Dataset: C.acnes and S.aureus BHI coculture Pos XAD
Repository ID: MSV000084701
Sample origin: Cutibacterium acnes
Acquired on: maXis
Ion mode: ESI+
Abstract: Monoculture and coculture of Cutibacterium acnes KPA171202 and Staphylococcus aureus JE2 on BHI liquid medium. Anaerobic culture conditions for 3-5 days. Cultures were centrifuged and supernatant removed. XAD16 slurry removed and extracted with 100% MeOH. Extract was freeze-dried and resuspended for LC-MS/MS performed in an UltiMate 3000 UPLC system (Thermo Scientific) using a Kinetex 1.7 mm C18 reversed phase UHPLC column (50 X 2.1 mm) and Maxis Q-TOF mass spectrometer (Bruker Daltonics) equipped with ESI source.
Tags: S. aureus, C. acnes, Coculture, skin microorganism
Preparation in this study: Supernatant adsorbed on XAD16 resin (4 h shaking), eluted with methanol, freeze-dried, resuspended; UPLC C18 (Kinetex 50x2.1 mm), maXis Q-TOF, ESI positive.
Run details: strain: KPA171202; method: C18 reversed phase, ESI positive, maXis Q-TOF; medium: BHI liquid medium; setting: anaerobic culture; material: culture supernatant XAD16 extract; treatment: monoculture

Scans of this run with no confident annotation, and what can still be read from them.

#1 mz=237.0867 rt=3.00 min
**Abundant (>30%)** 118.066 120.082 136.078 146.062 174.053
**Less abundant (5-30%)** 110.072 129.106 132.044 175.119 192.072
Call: Likely formula C11H12N2O4 ([M+H]+, ion C11H13N2O4+). Some main peaks are unassigned, so the spectrum may be mixed.

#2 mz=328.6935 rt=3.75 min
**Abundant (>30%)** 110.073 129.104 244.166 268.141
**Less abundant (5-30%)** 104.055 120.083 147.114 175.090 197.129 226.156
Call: Unknown.

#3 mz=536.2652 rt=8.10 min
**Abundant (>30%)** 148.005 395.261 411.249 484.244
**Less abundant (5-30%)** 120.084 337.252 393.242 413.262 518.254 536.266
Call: Likely formula C26H43NO7S ([M+Na]+, ion C26H43NNaO7S+). Confidence 0.98.
Structure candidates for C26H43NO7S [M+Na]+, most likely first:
  0.24 7-oxo-taurodeoxycholate, CC(CCC(=O)NCCS(=O)(=O)O)C1CCC2C3C(=O)CC4CC(O)CCC4(C)C3CC(O)C12C
  0.76 something else
Peak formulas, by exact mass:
  m/z 536.266 C26H43NNaO7S+ precursor
  m/z 518.254 C26H41NNaO6S+
  m/z 411.249 C24H36NaO4+
  m/z 395.261 C23H39O3S+
  m/z 120.084 C5H14NS+

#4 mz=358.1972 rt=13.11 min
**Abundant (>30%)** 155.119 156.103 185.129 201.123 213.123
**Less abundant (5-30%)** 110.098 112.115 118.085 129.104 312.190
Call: Losses from the precursor: C8H13NO5 to 155.119.
